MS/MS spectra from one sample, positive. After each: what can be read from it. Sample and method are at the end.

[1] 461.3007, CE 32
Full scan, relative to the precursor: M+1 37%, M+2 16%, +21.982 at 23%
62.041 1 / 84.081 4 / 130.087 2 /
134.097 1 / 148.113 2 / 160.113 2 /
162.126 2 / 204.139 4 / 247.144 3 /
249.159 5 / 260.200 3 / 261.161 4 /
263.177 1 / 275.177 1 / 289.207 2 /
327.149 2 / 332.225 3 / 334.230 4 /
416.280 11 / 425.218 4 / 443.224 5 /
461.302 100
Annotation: Best ion formula, uncertain: C26H41N2O5+. A better scan would help confirm this. Estimated probability 0.81. It comes off at 8.1 min.
Peak formulas, by exact mass: 84.081: C5H10N+ | 130.087: C6H12NO2+ | 134.097: C9H12N+ | 160.113: C11H14N+ | 204.139: C13H18NO+ | 247.144: C14H19N2O2+ | 249.159: C14H21N2O2+ | 332.225: C23H28N2+• | 334.230: C24H30O+• | 416.280: C25H38NO4+ (loss of CH3NO) | 461.302: C26H41N2O5+ (precursor)

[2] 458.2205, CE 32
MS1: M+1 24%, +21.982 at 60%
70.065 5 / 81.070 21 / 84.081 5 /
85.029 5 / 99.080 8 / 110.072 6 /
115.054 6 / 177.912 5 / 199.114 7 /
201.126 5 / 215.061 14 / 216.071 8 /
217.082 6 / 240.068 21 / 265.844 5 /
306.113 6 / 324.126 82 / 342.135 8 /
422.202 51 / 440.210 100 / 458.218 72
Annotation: Precursor loses H2O to 440.210. By mass alone: 115.054 C9H7+, 110.072 C5H8N3+, 99.080 C6H11O+, 85.029 C4H5O2+, 81.070 C6H9+, 70.065 C4H8N+. It comes off at 8.1 min.

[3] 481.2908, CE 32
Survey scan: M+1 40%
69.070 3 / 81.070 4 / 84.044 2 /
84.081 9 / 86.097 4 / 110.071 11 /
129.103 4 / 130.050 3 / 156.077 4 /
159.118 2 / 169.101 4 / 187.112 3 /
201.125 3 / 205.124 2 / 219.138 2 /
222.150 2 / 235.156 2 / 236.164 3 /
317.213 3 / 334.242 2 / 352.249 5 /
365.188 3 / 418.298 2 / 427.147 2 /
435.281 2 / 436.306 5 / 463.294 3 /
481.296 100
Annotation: Precursor loses C5H7NO3 to 352.249. By mass alone: 169.101 C13H13+, 156.077 C6H10N3O2+, 130.050 C5H8NO3+, 129.103 C6H13N2O+, 110.071 C5H8N3+, 86.097 C5H12N+, 84.081 C5H10N+, 84.044 C4H6NO+, 81.070 C6H9+, 69.070 C5H9+. Commonly read as 110.071 (histidine immonium), 86.097 (leucine or isoleucine immonium), 84.081 (lysine or pipecolate immonium), though other structures fit. It comes off at 8.1 min.

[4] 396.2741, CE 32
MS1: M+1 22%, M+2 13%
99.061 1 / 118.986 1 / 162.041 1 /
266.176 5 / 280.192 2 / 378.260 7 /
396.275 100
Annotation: The ion is C22H38NO5+. A better scan would help confirm this. It comes off at 8.1 min.

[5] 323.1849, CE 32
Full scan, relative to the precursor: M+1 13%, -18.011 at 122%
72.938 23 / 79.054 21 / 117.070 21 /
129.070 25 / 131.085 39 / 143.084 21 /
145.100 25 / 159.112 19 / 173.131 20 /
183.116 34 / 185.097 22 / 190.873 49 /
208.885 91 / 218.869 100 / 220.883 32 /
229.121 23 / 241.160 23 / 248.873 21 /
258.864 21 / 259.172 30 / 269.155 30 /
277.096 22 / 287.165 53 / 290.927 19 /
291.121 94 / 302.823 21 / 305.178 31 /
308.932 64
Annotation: Best ion formula, uncertain: C18H27O5+. It comes off at 8.1 min.

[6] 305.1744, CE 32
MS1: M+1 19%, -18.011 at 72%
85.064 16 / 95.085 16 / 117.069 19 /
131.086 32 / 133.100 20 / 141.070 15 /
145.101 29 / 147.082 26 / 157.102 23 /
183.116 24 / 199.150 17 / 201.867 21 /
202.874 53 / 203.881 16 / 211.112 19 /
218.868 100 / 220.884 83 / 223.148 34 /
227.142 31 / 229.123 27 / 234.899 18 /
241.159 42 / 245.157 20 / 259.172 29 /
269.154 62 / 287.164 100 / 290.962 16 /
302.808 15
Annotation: The ion is C18H25O4+. It comes off at 8.1 min.

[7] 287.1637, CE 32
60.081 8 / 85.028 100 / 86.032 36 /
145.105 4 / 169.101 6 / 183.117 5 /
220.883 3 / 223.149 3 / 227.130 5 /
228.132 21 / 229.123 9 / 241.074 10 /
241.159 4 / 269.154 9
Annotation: C18H23O3+; most likely C18H22O3 as [M+H]+. No structure assigned. Estimated probability 0.82. The spectrum may be mixed. It comes off at 8.2 min.
Peak formulas, by exact mass: 85.028: C4H5O2+ | 169.101: C13H13+ | 183.117: C14H15+ | 229.123: C15H17O2+ (loss of C3H6O) | 269.154: C18H21O2+ (loss of H2O)

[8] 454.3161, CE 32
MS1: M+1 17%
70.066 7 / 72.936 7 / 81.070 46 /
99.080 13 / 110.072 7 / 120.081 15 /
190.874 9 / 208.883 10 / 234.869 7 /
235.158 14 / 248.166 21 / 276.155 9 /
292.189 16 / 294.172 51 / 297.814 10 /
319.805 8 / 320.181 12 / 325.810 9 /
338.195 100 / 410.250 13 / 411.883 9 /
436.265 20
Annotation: Best ion formula, uncertain: C25H44NO6+. A better scan would help confirm this. It comes off at 8.2 min.

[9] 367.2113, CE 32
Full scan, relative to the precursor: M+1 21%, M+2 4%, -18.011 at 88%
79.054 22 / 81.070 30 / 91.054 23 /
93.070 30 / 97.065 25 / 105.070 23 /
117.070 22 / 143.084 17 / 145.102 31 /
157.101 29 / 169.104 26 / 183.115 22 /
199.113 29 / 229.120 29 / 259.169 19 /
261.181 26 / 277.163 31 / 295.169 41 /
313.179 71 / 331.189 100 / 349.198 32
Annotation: Precursor loses 3 H2O to 313.179. By mass alone: 157.101 C12H13+, 117.070 C9H9+, 105.070 C8H9+, 97.065 C6H9O+, 93.070 C7H9+, 81.070 C6H9+, 79.054 C6H7+. It comes off at 8.2 min.

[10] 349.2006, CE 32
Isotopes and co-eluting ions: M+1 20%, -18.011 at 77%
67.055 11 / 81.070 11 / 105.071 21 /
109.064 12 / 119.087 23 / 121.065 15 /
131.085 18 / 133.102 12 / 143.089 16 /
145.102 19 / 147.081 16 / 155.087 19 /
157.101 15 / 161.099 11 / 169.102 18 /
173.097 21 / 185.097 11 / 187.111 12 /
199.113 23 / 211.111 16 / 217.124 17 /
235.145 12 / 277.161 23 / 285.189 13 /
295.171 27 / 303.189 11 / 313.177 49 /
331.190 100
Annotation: Precursor loses H2O to 331.190. By mass alone: 157.101 C12H13+, 131.085 C10H11+, 121.065 C8H9O+, 81.070 C6H9+, 67.055 C5H7+. It comes off at 8.2 min.

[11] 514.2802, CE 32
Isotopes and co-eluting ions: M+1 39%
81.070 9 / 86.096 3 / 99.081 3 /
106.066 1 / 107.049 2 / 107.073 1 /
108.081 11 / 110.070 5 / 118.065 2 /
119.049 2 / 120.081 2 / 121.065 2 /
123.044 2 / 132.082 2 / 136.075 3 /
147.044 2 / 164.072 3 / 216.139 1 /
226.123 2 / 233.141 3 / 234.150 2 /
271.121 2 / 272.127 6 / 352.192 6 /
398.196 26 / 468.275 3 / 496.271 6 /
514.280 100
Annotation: Best ion formula, uncertain: C29H40NO7+. Estimated probability 0.81. It comes off at 8.2 min.
Peak formulas, by exact mass: 81.070: C6H9+ | 86.096: C5H12N+ | 99.081: C6H11O+ | 106.066: C7H8N+ | 107.049: C7H7O+ | 108.081: C7H10N+ | 118.065: C8H8N+ | 119.049: C8H7O+ | 120.081: C8H10N+ | 121.065: C8H9O+ | 123.044: C7H7O2+ | 132.082: C9H10N+ | 136.075: C8H10NO+ | 147.044: C9H7O2+ | 164.072: C9H10NO2+ | 226.123: C15H16NO+ | 233.141: C14H19NO2+• | 234.150: C14H20NO2+ | 352.192: C22H26NO3+ | 398.196: C23H28NO5+ | 468.275: C28H38NO5+ (loss of CH2O2) | 496.271: C29H38NO6+ (loss of H2O) | 514.280: C29H40NO7+ (precursor)

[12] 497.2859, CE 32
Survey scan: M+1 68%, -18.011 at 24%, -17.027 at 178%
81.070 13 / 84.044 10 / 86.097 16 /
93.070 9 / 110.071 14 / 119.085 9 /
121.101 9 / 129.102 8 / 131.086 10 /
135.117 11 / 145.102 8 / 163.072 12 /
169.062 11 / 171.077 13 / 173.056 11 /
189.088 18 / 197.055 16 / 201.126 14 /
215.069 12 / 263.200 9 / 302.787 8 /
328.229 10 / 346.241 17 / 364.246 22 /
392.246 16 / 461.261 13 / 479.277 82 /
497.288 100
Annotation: Precursor loses H2O to 479.277. By mass alone: 173.056 C6H9N2O4+, 135.117 C10H15+, 131.086 C10H11+, 129.102 C6H13N2O+, 121.101 C9H13+, 119.085 C9H11+, 110.071 C5H8N3+, 93.070 C7H9+, 86.097 C5H12N+, 84.044 C4H6NO+, 81.070 C6H9+. Commonly read as 110.071 (histidine immonium), 86.097 (leucine or isoleucine immonium), though other structures fit. It comes off at 8.2 min.

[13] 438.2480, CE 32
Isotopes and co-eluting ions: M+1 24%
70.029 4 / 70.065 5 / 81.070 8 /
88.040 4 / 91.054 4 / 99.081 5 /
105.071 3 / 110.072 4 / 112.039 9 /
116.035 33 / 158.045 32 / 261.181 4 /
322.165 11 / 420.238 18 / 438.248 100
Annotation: Best ion formula, uncertain: C23H36NO7+. A better scan would help confirm this. Estimated probability 0.73. It comes off at 8.2 min.
Peak formulas, by exact mass: 70.029: C3H4NO+ | 70.065: C4H8N+ | 81.070: C6H9+ | 88.040: C3H6NO2+ | 91.054: C7H7+ | 99.081: C6H11O+ | 105.071: C8H9+ | 112.039: C5H6NO2+ | 116.035: C4H6NO3+ | 158.045: C6H8NO4+ | 322.165: C17H24NO5+ | 420.238: C23H34NO6+ (loss of H2O) | 438.248: C23H36NO7+ (precursor)

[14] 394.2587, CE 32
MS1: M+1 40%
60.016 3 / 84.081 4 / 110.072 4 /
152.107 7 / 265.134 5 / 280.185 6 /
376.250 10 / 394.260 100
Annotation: Best ion formula, uncertain: C22H36NO5+. It comes off at 8.2 min.

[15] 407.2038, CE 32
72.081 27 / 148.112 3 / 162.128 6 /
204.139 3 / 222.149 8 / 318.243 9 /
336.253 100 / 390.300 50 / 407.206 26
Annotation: Best ion formula, uncertain: C20H32NaO7+. A better scan would help confirm this. The spectrum may be mixed. It comes off at 8.2 min.

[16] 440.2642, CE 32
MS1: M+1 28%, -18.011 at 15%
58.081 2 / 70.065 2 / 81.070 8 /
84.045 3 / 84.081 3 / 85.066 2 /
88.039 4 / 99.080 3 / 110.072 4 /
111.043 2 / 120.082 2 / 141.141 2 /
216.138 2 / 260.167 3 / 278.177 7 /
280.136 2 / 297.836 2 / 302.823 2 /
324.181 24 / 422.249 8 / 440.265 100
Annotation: By mass alone: 88.039 C3H6NO2+, 84.081 C5H10N+, 84.045 C4H6NO+, 81.070 C6H9+, 70.065 C4H8N+. It comes off at 8.2 min.

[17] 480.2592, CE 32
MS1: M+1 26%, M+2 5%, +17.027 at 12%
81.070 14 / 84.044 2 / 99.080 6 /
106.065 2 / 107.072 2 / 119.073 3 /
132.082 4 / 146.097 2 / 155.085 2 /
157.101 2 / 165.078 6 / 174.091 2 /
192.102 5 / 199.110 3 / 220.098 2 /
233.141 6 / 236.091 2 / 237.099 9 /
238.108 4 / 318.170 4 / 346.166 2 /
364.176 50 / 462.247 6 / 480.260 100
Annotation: Best ion formula, uncertain: C25H38NO8+. A better scan would help confirm this. Estimated probability 0.87. It comes off at 8.2 min.
Peak formulas, by exact mass: 81.070: C6H9+ | 99.080: C6H11O+ | 106.065: C7H8N+ | 146.097: C10H12N+ | 165.078: C9H11NO2+• | 192.102: C11H14NO2+ | 220.098: C12H14NO3+ | 233.141: C14H19NO2+• | 237.099: C12H15NO4+• | 238.108: C12H16NO4+ | 318.170: C18H24NO4+ | 364.176: C19H26NO6+ | 462.247: C25H36NO7+ (loss of H2O) | 480.260: C25H38NO8+ (precursor)

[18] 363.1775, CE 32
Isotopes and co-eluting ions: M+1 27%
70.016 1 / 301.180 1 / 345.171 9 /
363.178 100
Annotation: The ion is C18H28NaO6+. A better scan would help confirm this. It comes off at 8.2 min.

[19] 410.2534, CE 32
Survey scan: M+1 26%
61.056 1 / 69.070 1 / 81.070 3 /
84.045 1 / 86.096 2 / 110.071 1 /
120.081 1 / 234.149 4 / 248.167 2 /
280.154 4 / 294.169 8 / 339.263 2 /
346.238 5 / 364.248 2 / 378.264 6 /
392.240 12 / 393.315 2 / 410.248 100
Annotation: Precursor loses CH2O2 to 364.248, CH2O2 + H2O to 346.238. By mass alone: 120.081 C8H10N+, 110.071 C5H8N3+, 86.096 C5H12N+, 84.045 C4H6NO+, 81.070 C6H9+, 69.070 C5H9+. Commonly read as 86.096 (leucine or isoleucine immonium), though other structures fit. It comes off at 8.2 min.

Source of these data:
Sample origin: Homo sapiens
Mass spectrometer: Thermo Q Exactive HF-X Orbitrap
Preparation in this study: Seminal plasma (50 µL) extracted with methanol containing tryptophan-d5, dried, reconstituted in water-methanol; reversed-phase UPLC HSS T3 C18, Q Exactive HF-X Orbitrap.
Clinical group: normal semen quality
Material: seminal plasma
Birth outcome: Not-live birth
Sample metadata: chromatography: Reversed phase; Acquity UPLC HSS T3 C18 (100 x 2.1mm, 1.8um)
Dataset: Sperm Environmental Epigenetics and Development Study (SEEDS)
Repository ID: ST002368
